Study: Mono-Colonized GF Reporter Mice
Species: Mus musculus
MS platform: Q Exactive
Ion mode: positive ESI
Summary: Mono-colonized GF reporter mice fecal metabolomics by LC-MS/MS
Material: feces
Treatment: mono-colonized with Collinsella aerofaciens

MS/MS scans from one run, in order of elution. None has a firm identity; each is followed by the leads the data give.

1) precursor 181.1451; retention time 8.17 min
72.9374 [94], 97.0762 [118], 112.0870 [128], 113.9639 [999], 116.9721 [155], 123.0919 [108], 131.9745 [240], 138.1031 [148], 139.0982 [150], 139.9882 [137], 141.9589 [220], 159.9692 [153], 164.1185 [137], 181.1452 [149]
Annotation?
Composition C9H17N4+; not identified further. This ion alone may not settle the call. Some main peaks are unassigned, so the spectrum may be mixed.

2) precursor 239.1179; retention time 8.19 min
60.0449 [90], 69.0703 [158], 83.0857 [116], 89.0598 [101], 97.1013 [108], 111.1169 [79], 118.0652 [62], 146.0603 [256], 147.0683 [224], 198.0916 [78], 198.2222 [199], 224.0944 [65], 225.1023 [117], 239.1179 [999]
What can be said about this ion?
Best ion formula, uncertain: C15H15N2O+. This scan alone may not settle the call. Confidence 0.82.
Annotated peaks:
m/z 60.0449 C2H6NO+
m/z 69.0703 C5H9+
m/z 118.0652 C8H8N+
m/z 146.0603 C9H8NO+ loss of C6H7N
m/z 147.0683 C9H9NO+•
m/z 198.0916 C13H12NO+ loss of C2H3N
m/z 224.0944 C14H12N2O+•
m/z 225.1023 C14H13N2O+ loss of CH2
m/z 239.1179 precursor

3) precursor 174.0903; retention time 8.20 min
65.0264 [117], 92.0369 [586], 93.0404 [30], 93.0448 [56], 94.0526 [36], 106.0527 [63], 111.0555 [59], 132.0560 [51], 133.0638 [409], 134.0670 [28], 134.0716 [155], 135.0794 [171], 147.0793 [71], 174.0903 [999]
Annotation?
Precursor loses HCN to 147.0793.

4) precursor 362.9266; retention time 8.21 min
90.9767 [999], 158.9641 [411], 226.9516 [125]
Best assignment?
Probably not a sample metabolite as such: salt cluster ion, C5H5O10Na6+. Confidence 0.94.

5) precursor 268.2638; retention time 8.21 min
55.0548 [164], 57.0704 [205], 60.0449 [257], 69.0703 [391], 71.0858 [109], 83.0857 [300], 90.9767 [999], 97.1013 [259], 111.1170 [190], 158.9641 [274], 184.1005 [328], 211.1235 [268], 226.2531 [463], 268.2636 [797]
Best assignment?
Best ion formula, uncertain: C17H34NO+. Confidence 0.80.
Annotated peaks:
m/z 55.0548 C4H7+
m/z 57.0704 C4H9+
m/z 60.0449 C2H6NO+
m/z 69.0703 C5H9+
m/z 71.0858 C5H11+
m/z 83.0857 C6H11+
m/z 97.1013 C7H13+
m/z 111.1170 C8H15+
m/z 226.2531 C15H32N+ loss of C2H2O
m/z 268.2636 precursor
Candidates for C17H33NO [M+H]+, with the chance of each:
N-[(E)-pentadec-2-enyl]acetamide, CCCCCCCCCCCCC=CCNC(C)=O: 0.37
other: 0.63

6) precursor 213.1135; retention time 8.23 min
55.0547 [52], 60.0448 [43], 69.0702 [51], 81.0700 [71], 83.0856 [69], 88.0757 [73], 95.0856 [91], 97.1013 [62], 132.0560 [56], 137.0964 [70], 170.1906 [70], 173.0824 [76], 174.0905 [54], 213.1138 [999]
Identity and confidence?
Best ion formula, uncertain: C12H13N4+. This ion alone may not settle the call.

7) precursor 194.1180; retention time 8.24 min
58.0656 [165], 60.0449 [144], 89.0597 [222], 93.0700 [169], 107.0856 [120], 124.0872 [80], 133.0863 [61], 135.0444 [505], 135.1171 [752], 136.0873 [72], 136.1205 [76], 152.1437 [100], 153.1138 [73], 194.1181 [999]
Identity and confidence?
Best ion formula, uncertain: C11H16NO2+. This scan alone may not settle the call. Confidence 0.76.
Annotated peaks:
m/z 58.0656 C3H8N+
m/z 60.0449 C2H6NO+
m/z 93.0700 C7H9+
m/z 107.0856 C8H11+ loss of C3H5NO2
m/z 135.0444 C8H7O2+ loss of C3H9N
m/z 135.1171 C10H15+ loss of CHNO2
m/z 194.1181 precursor
Candidates, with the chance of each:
(3-carboxyphenyl)methyl-trimethylazanium, C[N+](C)(C)Cc1cccc(C(=O)O)c1 as [M]+: 0.24
(4-carboxyphenyl)methyl-trimethylazanium, C[N+](C)(C)Cc1ccc(C(=O)O)cc1 as [M]+: 0.13
1,3-Benzodioxolylbutanamine, CCC(N)Cc1ccc2c(c1)OCO2 as [M+H]+: 0.05
other: 0.58

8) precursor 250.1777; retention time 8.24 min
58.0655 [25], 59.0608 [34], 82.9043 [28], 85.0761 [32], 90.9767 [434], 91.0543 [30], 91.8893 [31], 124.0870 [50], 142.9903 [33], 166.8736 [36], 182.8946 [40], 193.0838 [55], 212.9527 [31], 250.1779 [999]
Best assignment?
Best ion formula, uncertain: C13H25NNaO2+. This ion alone may not settle the call.
